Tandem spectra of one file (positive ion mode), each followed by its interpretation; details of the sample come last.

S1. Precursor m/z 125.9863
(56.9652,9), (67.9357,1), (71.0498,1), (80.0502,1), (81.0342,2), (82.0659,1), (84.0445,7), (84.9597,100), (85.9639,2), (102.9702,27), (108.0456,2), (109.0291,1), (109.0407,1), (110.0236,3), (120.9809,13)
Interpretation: Likely calcium adduct ion: CaC3H4NO2+. RT 4.5 min.

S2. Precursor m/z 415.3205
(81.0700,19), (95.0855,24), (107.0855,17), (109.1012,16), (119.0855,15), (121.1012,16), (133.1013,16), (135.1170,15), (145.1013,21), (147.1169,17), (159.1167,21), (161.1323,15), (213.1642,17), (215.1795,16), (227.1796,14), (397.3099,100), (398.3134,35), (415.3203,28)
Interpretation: [M+H-2H2O]+ of C27H46O5; probably trihydroxycholestanoic acid, CC(CCCC(C)C1CCC2C3C(O)CC4CC(O)CCC4(C)C3CC(O)C12C)C(=O)O or a near isomer. RT 4.5 min.
Fragment ions: 81.0700 C6H9+; 95.0855 C7H11+; 107.0855 C8H11+; 109.1012 C8H13+; 119.0855 C9H11+; 121.1012 C9H13+; 133.1013 C10H13+; 135.1170 C10H15+; 145.1013 C11H13+; 147.1169 C11H15+; 159.1167 C12H15+; 161.1323 C12H17+; 213.1642 C16H21+; 215.1795 C16H23+; 227.1796 C17H23+; 397.3099 C27H41O2+; 415.3203 precursor
Structure candidates for C27H46O5 [M+H-2H2O]+, most likely first: trihydroxycholestanoic acid, CC(CCCC(C)C1CCC2C3C(O)CC4CC(O)CCC4(C)C3CC(O)C12C)C(=O)O 21%; CC(CCCC(C)C1CC(O)C2C3C(O)CC4CC(O)CCC4(C)C3CCC12C)C(=O)O 6%; CCC1C(O)C2C(CC(O)C3(C)C(C(C)CC(C)C(=O)O)CCC23)C2(C)CCC(O)CC12 4%; none of these 69%

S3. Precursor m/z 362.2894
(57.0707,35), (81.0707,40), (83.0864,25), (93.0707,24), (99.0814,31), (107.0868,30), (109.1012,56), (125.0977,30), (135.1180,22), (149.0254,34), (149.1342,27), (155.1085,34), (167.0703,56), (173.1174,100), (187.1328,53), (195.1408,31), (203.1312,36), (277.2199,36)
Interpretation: Probably FA 19:1;O3, C19H36O5, as [M+NH4]+. RT 4.5 min.
Fragment ions: 57.0707 C4H9+; 81.0707 C6H9+; 83.0864 C6H11+; 93.0707 C7H9+; 99.0814 C6H11O+; 109.1012 C8H13+; 135.1180 C10H15+; 167.0703 C9H11O3+; 173.1174 C9H17O3+; 187.1328 C10H19O3+

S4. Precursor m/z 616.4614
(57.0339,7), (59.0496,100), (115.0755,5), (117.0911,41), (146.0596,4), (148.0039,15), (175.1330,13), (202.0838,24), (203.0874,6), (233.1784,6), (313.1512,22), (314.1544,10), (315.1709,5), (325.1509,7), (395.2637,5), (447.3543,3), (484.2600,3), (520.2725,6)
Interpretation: Tentatively PPG (10), CC(O)COC(C)COC(C)COC(C)COC(C)COC(C)COC(C)COC(C)COC(C)COC(C)CO (C30H62O11, [M+NH4]+). Likely class: Organooxygen compounds. RT 4.5 min.
Fragment ions: 57.0339 C3H5O+; 59.0496 C3H7O+; 115.0755 C6H11O2+; 117.0911 C6H13O2+; 175.1330 C9H19O3+; 313.1512 C12H25O9+; 325.1509 C13H25O9+
Structure candidates for C30H62O11 [M+NH4]+, most likely first: PPG (10), CC(O)COC(C)COC(C)COC(C)COC(C)COC(C)COC(C)COC(C)COC(C)COC(C)CO 64%; CC(O)COC(C)COC(C)COC(C)COC(C)COCC(C)OCC(C)OCC(C)OCC(C)OCC(C)O 9%; none of these 27%

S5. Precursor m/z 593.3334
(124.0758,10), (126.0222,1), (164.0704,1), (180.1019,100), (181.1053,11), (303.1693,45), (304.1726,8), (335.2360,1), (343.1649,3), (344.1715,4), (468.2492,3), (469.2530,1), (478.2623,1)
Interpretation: Tentatively Urobilinogen, CCC1=C(C)C(Cc2[nH]c(Cc3[nH]c(CC4NC(=O)C(C)=C4CC)c(C)c3CCC(=O)O)c(CCC(=O)O)c2C)NC1=O (C33H44N4O6, [M+H]+). RT 4.5 min.
Fragment ions: 124.0758 C7H10NO+; 180.1019 C10H14NO2+; 303.1693 C17H23N2O3+
Structure candidates for C33H44N4O6 [M+H]+, most likely first: Urobilinogen, CCC1=C(C)C(Cc2[nH]c(Cc3[nH]c(CC4NC(=O)C(C)=C4CC)c(C)c3CCC(=O)O)c(CCC(=O)O)c2C)NC1=O 65%; CCC1=C(C)C(Cc2[nH]c(Cc3[nH]c(CC4NC(=O)C(CC)=C4C)c(C)c3CCC(=O)O)c(CCC(=O)O)c2C)NC1=O 6%; none of these 29%

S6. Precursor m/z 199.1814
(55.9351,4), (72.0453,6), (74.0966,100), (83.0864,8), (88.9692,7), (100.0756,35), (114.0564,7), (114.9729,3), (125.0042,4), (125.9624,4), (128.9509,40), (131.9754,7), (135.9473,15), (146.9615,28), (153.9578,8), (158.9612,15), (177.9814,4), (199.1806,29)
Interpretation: C11H23N2O+; most likely C11H22N2O as [M+H]+. No structure assigned. RT 4.6 min.
Fragment ions: 72.0453 C3H6NO+; 74.0966 C4H12N+; 83.0864 C6H11+; 100.0756 C5H10NO+; 199.1806 precursor
Structure candidates for C11H22N2O [M+H]+, most likely first: 3-cyclohexyl-1,1-diethylurea, CCN(CC)C(=O)NC1CCCCC1 16%; 3-(cyclopentylmethyl)-1,1-diethylurea, CCN(CC)C(=O)NCC1CCCC1 3%; none of these 81%

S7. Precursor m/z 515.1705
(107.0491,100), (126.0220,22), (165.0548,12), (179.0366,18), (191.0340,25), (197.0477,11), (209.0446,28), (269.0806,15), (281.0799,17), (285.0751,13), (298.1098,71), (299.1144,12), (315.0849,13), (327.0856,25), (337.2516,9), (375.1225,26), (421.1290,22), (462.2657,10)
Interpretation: C30H27O8+; most likely C30H26O8 as [M+H]+. No structure assigned. This scan alone may not settle the call. RT 4.6 min.
Fragment ions: 107.0491 C7H7O+; 165.0548 C9H9O3+; 191.0340 C10H7O4+; 209.0446 C10H9O5+; 269.0806 C16H13O4+; 281.0799 C17H13O4+; 285.0751 C16H13O5+; 315.0849 C17H15O6+; 327.0856 C18H15O6+; 375.1225 C23H19O5+; 421.1290 C24H21O7+

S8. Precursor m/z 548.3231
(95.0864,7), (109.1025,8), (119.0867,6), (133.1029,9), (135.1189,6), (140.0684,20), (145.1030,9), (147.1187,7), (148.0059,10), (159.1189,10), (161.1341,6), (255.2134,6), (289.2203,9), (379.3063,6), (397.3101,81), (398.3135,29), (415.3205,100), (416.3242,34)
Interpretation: Ion formula probably C27H50NO8S+. This scan alone may not settle the call. RT 4.6 min.

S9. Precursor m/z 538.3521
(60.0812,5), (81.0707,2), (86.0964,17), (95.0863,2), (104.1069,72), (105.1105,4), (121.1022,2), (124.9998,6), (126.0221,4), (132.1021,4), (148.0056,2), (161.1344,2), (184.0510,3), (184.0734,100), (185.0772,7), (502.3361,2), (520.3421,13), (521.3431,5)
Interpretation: Probably LPC 18:1;O, C26H52NO8P, as [M+H]+. RT 4.6 min.
Fragment ions: 60.0812 C3H10N+; 86.0964 C5H12N+; 104.1069 C5H14NO+; 124.9998 C2H6O4P+; 184.0734 C5H15NO4P+; 520.3421 C26H51NO7P+

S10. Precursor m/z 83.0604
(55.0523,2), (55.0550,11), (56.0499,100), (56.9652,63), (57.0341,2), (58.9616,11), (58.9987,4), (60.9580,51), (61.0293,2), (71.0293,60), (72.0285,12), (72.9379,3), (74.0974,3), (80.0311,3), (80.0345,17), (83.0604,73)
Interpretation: Ion formula C4H7N2+; adduct and structure open. This scan alone may not settle the call. Much of the strong signal is not assigned to this ion. RT 4.6 min.

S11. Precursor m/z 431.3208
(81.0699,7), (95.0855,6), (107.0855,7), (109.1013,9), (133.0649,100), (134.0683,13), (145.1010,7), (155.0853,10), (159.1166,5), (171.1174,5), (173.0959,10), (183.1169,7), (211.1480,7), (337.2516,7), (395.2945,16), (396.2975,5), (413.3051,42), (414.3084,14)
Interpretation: Low-mass fragments fit 159.1166 C12H15+, 155.0853 C12H11+, 145.1010 C11H13+, 109.1013 C8H13+, 107.0855 C8H11+, 95.0855 C7H11+, 81.0699 C6H9+. Formula: undetermined. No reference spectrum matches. RT 4.6 min.

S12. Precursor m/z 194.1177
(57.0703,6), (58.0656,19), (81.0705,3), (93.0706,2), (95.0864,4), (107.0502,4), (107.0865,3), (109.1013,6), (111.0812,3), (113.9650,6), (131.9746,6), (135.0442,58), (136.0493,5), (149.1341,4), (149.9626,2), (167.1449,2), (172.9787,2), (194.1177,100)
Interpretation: C11H16NO2+; most likely C11H16NO2 as [M]+. No structure assigned. RT 4.7 min.
Fragment ions: 57.0703 C4H9+; 58.0656 C3H8N+; 81.0705 C6H9+; 95.0864 C7H11+; 107.0502 C7H7O+; 107.0865 C8H11+; 109.1013 C8H13+; 111.0812 C7H11O+; 135.0442 C8H7O2+; 194.1177 precursor
Structure candidates for C11H16NO2 [M]+, most likely first: (4-carboxyphenyl)methyl-trimethylazanium, C[N+](C)(C)Cc1ccc(C(=O)O)cc1 46%; none of these 54%

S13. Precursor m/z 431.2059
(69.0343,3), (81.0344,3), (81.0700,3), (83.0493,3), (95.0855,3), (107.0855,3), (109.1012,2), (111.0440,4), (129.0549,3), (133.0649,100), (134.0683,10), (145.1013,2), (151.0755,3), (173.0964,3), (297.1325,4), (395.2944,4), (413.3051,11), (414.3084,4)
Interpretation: Ion formula probably C24H31O7+. This scan alone may not settle the call. RT 4.7 min.
Fragment ions: 133.0649 C9H9O+; 297.1325 C15H21O6+

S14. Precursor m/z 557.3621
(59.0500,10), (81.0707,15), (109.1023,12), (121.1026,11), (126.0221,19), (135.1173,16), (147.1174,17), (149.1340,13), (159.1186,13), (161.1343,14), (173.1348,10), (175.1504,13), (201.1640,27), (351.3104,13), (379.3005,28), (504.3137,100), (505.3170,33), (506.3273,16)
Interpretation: C29H53N2O6S+; most likely C29H49NO6S as [M+NH4]+. No structure assigned. RT 4.7 min.
Fragment ions: 59.0500 C3H7O+; 81.0707 C6H9+; 109.1023 C8H13+; 126.0221 C2H8NO3S+; 135.1173 C10H15+; 147.1174 C11H15+; 173.1348 C10H21S+; 175.1504 C10H23S+; 201.1640 C15H21+; 351.3104 C23H43S+; 504.3137 C29H46NO4S+

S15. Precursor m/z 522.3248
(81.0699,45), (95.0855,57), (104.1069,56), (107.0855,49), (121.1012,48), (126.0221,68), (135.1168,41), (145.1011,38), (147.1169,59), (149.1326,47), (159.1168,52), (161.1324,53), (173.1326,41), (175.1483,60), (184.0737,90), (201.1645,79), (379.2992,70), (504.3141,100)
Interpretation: Precursor loses H2O to 504.3141. Formula candidates: C29H48NO5S+ (100% of fragment height); C32H44NO5+ (94% of fragment height). Assuming C29H48NO5S+: assigned ions: 504.3141 C29H46NO4S+, 379.2992 C27H39O+, 201.1645 C15H21+, 175.1483 C13H19+, 173.1326 C13H17+, 161.1324 C12H17+, 159.1168 C12H15+, 149.1326 C11H17+, 147.1169 C11H15+, 145.1011 C11H13+, 135.1168 C10H15+, 126.0221 C2H8NO3S+, 121.1012 C9H13+, 107.0855 C8H11+, 104.1069 C5H14NO+, 95.0855 C7H11+, 81.0699 C6H9+. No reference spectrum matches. RT 4.7 min.

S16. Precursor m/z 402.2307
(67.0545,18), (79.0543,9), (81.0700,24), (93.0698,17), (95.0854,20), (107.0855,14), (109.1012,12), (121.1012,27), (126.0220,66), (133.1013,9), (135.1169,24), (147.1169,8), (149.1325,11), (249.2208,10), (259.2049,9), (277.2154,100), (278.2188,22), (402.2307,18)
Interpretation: A weak lead: FA 18:3;O amide of taurine, C20H35NO5S, [M+H]+. RT 4.7 min.
Fragment ions: 67.0545 C5H7+; 79.0543 C6H7+; 81.0700 C6H9+; 93.0698 C7H9+; 95.0854 C7H11+; 107.0855 C8H11+; 109.1012 C8H13+; 121.1012 C9H13+; 126.0220 C2H8NO3S+; 133.1013 C10H13+; 135.1169 C10H15+; 147.1169 C11H15+; 149.1325 C11H17+; 249.2208 C17H29O+; 259.2049 C18H27O+; 277.2154 C18H29O2+; 402.2307 precursor

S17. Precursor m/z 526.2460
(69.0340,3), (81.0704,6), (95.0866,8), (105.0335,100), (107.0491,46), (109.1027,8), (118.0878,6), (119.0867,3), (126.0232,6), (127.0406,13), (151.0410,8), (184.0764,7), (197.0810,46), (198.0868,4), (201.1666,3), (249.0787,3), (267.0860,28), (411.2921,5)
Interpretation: Low-mass fragments fit 95.0866 C7H11+, 81.0704 C6H9+. Formula candidates: C26H40NO8S+ (79% of fragment height). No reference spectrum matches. RT 4.7 min.

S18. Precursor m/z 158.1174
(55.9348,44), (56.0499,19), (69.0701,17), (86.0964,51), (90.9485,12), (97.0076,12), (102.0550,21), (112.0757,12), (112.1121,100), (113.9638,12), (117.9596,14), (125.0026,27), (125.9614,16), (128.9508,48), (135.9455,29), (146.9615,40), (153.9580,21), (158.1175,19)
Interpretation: C8H16NO2+; most likely C8H15NO2 as [M+H]+. No structure assigned. Much of the strong signal is not assigned to this ion. RT 4.7 min.

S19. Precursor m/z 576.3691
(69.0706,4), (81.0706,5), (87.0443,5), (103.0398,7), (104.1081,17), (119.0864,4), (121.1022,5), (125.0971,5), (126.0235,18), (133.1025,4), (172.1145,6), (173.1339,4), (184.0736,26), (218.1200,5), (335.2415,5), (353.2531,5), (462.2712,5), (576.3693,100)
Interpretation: Low-mass fragments fit 125.0971 C8H13O+, 121.1022 C9H13+, 119.0864 C9H11+, 104.1081 C5H14NO+, 103.0398 C4H7O3+, 87.0443 C4H7O2+, 81.0706 C6H9+, 69.0706 C5H9+. Formula: undetermined. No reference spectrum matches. RT 4.7 min.

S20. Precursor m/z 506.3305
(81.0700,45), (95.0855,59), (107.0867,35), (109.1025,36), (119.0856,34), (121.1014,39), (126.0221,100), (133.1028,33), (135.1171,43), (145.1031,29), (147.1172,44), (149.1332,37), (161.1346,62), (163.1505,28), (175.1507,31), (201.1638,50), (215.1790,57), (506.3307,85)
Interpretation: Tentatively 3alpha,7alpha-dihydroxy-5beta-cholestan-26-oyl taurine, CC(CCCC(C)C1CCC2C3C(O)CC4CC(O)CCC4(C)C3CCC12C)C(=O)NCCS(=O)(=O)O or a related isomer (C29H51NO6S, [M+H-2H2O]+). Likely class: Steroids and steroid derivatives. RT 4.7 min.
Fragment ions: 81.0700 C6H9+; 95.0855 C7H11+; 107.0867 C8H11+; 119.0856 C9H11+; 121.1014 C9H13+; 126.0221 C2H8NO3S+; 135.1171 C10H15+; 147.1172 C11H15+; 149.1332 C11H17+; 175.1507 C10H23S+; 201.1638 C15H21+; 215.1790 C16H23+; 506.3307 precursor
Structure candidates for C29H51NO6S [M+H-2H2O]+, most likely first: 3alpha,7alpha-dihydroxy-5beta-cholestan-26-oyl taurine, CC(CCCC(C)C1CCC2C3C(O)CC4CC(O)CCC4(C)C3CCC12C)C(=O)NCCS(=O)(=O)O 39%; none of these 61%

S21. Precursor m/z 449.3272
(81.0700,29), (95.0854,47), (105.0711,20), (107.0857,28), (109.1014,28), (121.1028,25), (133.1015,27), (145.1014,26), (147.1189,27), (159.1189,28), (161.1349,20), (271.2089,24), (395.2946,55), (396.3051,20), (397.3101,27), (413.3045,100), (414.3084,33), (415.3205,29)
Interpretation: Ion formula C27H45O5+; adduct and structure open. RT 4.7 min.

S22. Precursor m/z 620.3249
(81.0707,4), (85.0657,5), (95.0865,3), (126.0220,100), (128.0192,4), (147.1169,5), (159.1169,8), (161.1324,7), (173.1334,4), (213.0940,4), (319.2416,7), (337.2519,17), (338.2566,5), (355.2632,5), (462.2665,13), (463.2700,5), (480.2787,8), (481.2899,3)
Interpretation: C33H50NO8S+; most likely C33H49NO8S as [M+H]+. No structure assigned. RT 4.7 min.
Fragment ions: 85.0657 C5H9O+; 126.0220 C2H8NO3S+; 147.1169 C11H15+; 159.1169 C12H15+; 161.1324 C12H17+; 319.2416 C24H31+; 337.2519 C24H33O+; 355.2632 C24H35O2+; 462.2665 C26H40NO4S+; 480.2787 C26H42NO5S+

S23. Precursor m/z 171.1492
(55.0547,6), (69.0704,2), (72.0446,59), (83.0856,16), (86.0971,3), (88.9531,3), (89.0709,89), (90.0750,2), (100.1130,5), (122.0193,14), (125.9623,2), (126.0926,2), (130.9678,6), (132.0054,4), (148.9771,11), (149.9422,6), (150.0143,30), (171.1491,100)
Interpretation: Tentatively 3-Cyclohexyl-1,1-dimethylurea, CN(C)C(=O)NC1CCCCC1 (C9H18N2O, [M+H]+). Likely class: Organic carbonic acids and derivatives. RT 4.7 min.
Fragment ions: 55.0547 C4H7+; 72.0446 C3H6NO+; 83.0856 C6H11+; 89.0709 C3H9N2O+; 100.1130 C6H14N+; 171.1491 precursor
Structure candidates for C9H18N2O [M+H]+, most likely first: 3-Cyclohexyl-1,1-dimethylurea, CN(C)C(=O)NC1CCCCC1 63%; none of these 37%

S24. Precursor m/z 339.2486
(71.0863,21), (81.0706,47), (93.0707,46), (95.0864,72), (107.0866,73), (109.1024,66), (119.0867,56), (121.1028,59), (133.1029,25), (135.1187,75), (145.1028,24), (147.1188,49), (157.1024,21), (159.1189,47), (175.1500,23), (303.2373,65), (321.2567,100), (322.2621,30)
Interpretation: Low-mass fragments fit 119.0867 C9H11+, 109.1024 C8H13+, 107.0866 C8H11+, 95.0864 C7H11+, 93.0707 C7H9+, 81.0706 C6H9+, 71.0863 C5H11+. Formula: undetermined. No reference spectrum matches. RT 4.8 min.

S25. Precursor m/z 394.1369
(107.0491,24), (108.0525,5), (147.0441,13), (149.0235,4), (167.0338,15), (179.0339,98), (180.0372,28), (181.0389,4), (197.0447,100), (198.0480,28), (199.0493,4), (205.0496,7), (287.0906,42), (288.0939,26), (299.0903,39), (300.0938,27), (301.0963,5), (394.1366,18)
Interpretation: Tentatively methylphelligrin A, COc1cc2c(c(O)c1Cc1ccccc1O)C(=O)CC(c1ccc(O)cc1)O2 or a related isomer (C23H20O6, [M+H]+). Likely class: Diarylheptanoids. What was isolated is the M+1 isotope of that ion. RT 4.8 min.

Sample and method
Organism: Mus musculus
Instrument: Q-Exactive
Preparation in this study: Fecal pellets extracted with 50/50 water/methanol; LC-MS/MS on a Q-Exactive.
Sample metadata: medium: high-fat diet; extract: 50/50 water/methanol; latitude and longitude as deposited: 32.84 N, 117.26 W; setting: In chamber; dose: 4 weeks; treatment: intermittent hypoxia (IHH); time: collection 7; genotype: LDLR knockout; material: feces; cage: 9
Project: Mouse Fecal Metabolites
Repository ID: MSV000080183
